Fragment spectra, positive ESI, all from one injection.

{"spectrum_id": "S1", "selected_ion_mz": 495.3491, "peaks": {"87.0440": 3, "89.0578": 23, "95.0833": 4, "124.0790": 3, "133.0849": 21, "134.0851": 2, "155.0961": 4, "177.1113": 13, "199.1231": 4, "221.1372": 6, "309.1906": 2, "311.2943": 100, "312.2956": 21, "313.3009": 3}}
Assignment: Tentative composition C32H47O4+. A better scan would help confirm this. Estimated probability 0.74. Retention time: 7.9 min.
Peak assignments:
- 311.2943 = C20H39O2+

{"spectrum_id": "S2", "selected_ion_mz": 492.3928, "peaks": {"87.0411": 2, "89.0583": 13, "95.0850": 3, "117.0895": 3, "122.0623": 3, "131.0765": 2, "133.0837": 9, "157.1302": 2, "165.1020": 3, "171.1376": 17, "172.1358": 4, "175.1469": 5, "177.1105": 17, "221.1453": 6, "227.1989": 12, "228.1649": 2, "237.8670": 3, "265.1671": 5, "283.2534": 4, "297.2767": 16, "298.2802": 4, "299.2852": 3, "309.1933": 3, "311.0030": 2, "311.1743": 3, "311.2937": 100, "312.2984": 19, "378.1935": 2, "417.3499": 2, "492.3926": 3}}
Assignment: Tentative composition C26H54NO7+. This ion alone may not settle the call. Estimated probability 0.51. Retention time: 7.9 min.
Peak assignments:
- 492.3926 = C26H54NO7+ precursor
- 311.2937 = C20H39O2+
- 297.2767 = C19H37O2+
- 227.1989 = C14H27O2+
- 175.1469 = C13H19+
- 171.1376 = C10H19O2+

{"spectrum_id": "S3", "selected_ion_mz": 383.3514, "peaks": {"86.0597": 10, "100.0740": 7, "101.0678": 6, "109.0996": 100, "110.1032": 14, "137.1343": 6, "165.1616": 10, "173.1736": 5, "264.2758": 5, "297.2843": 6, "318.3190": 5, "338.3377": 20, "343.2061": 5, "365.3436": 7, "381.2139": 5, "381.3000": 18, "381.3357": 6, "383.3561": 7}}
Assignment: Composition C24H47O3+; not identified further. A better scan would help confirm this. Much of the strong signal is not assigned to this ion. Retention time: 7.8 min.

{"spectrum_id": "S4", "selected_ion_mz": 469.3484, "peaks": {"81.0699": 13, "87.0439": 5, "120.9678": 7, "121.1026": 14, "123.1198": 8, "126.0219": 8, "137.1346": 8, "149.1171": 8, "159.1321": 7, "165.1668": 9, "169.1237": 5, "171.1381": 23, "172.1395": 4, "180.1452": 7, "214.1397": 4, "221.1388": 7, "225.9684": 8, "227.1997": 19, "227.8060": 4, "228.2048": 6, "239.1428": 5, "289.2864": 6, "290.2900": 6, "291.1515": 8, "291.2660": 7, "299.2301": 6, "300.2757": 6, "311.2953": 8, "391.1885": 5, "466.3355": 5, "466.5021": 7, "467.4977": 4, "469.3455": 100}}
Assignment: Neutral losses: C6H12O6 to 289.2864. Fragments with one fitting formula: 171.1381 C10H19O2+, 149.1171 C7H17O3+, 87.0439 C4H7O2+, 81.0699 C6H9+. Retention time: 7.9 min.

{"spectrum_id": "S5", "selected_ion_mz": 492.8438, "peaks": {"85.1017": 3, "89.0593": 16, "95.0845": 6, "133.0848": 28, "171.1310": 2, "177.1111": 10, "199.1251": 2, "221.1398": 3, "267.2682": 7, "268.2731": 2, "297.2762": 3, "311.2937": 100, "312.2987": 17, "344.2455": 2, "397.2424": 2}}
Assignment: Fragments with one fitting formula: 95.0845 C7H11+, 89.0593 C4H9O2+. Retention time: 7.9 min.

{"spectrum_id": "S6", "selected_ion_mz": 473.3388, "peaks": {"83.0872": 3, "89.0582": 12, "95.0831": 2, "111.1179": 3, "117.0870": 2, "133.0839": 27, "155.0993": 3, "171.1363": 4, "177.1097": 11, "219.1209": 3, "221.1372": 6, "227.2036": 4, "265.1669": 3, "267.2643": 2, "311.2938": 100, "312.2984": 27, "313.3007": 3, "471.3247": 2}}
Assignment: Tentatively Phylloquinone, CC(=CCC1=C(C)C(=O)c2ccccc2C1=O)CCCC(C)CCCC(C)CCCC(C)C or a related isomer (C31H46O2, [M+Na]+). A better scan would help confirm this. Estimated probability 0.54. Retention time: 7.9 min.
Ranked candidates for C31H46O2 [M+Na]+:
- Phylloquinone, CC(=CCC1=C(C)C(=O)c2ccccc2C1=O)CCCC(C)CCCC(C)CCCC(C)C: 0.54
- something else: 0.46
Peak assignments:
- 311.2938 = C20H39O2+

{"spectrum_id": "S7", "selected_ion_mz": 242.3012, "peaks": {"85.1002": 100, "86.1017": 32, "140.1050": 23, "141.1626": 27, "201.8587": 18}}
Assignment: Not annotated. Retention time: 7.8 min.

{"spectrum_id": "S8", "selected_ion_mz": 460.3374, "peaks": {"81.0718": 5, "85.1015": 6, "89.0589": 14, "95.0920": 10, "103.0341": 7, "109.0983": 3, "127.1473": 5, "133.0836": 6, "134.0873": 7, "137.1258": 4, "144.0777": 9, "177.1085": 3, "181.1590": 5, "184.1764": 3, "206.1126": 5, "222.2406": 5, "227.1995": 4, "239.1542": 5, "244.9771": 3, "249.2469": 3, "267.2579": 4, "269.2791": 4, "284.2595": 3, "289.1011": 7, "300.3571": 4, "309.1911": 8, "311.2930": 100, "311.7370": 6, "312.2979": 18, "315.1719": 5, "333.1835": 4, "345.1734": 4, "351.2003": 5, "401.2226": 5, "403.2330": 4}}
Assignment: Fragments with one fitting formula: 89.0589 C4H9O2+, 85.1015 C6H13+. Retention time: 7.9 min.

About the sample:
Species: Homo sapiens
Instrument: maXis impact HD
Study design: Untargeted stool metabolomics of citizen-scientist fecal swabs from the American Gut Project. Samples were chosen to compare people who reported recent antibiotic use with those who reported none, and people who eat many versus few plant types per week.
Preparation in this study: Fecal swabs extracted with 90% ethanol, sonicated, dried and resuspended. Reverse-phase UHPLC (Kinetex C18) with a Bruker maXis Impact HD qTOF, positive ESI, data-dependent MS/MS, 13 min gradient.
Material: stool (fecal swab)
Method: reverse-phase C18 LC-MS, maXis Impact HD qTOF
Extract: 90% ethanol-water
Dataset: American Gut Phase 1 - Metabolomics
